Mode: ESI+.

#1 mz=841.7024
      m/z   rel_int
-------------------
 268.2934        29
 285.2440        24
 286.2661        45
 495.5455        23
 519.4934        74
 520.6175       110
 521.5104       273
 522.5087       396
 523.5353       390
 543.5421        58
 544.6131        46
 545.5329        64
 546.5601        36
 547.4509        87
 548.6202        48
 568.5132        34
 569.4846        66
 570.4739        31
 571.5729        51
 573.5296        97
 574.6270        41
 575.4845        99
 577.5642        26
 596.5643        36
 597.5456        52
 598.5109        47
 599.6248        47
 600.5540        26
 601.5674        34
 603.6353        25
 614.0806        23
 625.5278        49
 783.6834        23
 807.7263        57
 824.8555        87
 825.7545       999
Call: Best ion formula, uncertain: C52H93N2O6+. This ion alone may not settle the call. Eluted at 1567 s.

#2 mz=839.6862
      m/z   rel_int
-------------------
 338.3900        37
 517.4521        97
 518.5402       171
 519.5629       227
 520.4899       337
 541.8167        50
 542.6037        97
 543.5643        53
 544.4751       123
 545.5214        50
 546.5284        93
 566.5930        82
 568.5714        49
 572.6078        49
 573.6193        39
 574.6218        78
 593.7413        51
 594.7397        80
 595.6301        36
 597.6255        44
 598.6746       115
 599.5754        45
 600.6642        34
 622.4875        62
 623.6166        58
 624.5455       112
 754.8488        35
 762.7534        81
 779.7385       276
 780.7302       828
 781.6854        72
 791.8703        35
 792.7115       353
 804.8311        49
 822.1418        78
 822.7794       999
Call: Composition C52H91N2O6+; not identified further. This ion alone may not settle the call. Some main peaks are unassigned, so the spectrum may be mixed. Eluted at 1533 s.

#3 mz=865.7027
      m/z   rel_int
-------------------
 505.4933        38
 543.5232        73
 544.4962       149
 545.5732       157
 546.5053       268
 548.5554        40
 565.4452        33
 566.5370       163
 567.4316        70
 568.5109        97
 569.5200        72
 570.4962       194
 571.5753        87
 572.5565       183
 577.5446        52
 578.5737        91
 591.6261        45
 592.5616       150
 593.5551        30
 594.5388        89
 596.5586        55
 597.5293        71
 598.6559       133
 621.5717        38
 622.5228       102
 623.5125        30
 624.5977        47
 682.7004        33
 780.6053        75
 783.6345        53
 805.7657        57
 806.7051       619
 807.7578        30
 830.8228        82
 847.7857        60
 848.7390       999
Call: Best ion formula, uncertain: C54H93N2O6+. This ion alone may not settle the call. Eluted at 1536 s.

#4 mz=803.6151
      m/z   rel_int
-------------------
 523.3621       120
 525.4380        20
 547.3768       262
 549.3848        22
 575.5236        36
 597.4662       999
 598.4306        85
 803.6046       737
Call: Best ion formula, uncertain: C50H84NaO6+. A better scan would help confirm this. Eluted at 1534 s.

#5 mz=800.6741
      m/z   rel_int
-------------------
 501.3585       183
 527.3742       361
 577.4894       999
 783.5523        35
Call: Composition C50H90NO6+; not identified further. A better scan would help confirm this. Some main peaks are unassigned, so the spectrum may be mixed. Eluted at 1563 s.

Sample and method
Organism: Homo sapiens
Instrument: LTQ Velos ETD
Clinical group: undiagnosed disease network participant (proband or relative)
Material: blood plasma
Method: LC-MS/MS lipidomics positive mode
Title: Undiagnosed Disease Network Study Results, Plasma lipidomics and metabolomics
